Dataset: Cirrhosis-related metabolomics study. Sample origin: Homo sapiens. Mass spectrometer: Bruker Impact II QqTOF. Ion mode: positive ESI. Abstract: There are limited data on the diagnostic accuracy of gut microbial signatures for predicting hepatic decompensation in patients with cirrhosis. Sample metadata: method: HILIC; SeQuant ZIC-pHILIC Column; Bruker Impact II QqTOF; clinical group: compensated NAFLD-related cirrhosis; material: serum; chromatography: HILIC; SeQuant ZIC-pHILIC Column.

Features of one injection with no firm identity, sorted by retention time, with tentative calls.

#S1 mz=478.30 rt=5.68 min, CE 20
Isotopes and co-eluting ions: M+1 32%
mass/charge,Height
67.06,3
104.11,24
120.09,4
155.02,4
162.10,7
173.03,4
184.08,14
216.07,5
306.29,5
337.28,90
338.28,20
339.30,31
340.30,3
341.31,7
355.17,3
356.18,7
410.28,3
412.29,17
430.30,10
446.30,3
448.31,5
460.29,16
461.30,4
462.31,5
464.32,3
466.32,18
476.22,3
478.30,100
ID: Ion formula probably C23H44NO9+. The call may need more than this one scan.

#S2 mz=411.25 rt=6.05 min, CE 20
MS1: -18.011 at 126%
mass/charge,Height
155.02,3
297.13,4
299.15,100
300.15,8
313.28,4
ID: Composition C19H40O7P+; not identified further. This scan alone may not settle the call.

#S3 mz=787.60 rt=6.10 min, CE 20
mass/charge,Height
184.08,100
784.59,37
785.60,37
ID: Ion formula probably C44H85NO8P+. The selected precursor is its M+1 isotope peak.

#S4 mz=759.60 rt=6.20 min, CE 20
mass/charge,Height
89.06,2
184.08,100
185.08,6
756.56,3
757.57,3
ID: Ion formula probably C43H85NO7P+. The selected precursor is its M+1 isotope peak.

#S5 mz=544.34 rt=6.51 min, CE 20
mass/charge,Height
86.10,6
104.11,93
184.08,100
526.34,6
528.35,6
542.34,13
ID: Composition C26H52NNaO7P+; not identified further. Another ion of the same compound would help confirm this.

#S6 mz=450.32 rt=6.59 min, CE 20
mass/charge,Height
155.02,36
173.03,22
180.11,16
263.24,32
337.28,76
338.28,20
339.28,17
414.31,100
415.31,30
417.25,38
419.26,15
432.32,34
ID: Composition C26H44NO5+; not identified further. This scan alone may not settle the call.

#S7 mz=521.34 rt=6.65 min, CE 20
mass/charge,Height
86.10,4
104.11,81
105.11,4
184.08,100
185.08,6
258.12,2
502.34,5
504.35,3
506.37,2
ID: Ion formula probably C26H51NO7P+. The selected precursor is its M+1 isotope peak.

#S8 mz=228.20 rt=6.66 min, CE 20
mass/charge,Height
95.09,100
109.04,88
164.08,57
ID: Composition C13H26NO2+; not identified further. This scan alone may not settle the call.

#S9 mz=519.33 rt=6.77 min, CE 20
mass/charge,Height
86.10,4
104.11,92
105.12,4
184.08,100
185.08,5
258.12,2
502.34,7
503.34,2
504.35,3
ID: Ion formula probably C26H49NO7P+. The selected precursor is its M+1 isotope peak.

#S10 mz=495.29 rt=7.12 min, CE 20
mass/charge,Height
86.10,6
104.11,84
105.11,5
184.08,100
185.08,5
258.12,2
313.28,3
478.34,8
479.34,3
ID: Ion formula probably C25H44NaO8+. The call may need more than this one scan.

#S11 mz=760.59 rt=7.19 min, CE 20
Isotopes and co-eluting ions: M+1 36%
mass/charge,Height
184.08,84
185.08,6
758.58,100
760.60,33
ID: Ion formula probably C42H83NO8P+. This scan alone may not settle the call.

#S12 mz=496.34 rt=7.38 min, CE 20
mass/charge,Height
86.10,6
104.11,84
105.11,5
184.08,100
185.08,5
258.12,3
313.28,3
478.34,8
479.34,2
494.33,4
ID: Ion formula probably C24H51NO7P+. This scan alone may not settle the call.

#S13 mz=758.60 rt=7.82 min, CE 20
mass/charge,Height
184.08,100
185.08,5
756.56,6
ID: Ion formula probably C43H85NO7P+. This scan alone may not settle the call.

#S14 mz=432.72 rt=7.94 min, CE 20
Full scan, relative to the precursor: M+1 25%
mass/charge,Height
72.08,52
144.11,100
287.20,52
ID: Likely multiply charged ion. Another ion of the same compound would help confirm this. Estimated probability 0.90.

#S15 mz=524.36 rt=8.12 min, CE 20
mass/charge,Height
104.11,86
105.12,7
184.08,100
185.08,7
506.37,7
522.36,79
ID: Ion formula probably C26H53NO7P+. The selected precursor is its M+2 isotope peak.

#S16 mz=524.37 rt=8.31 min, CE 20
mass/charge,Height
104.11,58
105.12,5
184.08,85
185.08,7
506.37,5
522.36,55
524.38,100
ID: Composition C26H55NO7P+; not identified further. This scan alone may not settle the call.

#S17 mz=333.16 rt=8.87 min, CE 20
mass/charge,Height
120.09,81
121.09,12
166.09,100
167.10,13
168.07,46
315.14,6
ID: Ion formula probably C16H21N4O4+. This scan alone may not settle the call.

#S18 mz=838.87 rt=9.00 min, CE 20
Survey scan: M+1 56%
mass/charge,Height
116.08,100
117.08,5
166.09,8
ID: Likely multiply charged ion. Another ion of the same compound would help confirm this. Estimated probability 0.90.

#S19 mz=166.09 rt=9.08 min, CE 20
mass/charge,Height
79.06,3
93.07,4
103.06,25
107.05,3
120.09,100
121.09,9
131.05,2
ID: Ion formula probably C9H12NO2+. This scan alone may not settle the call.
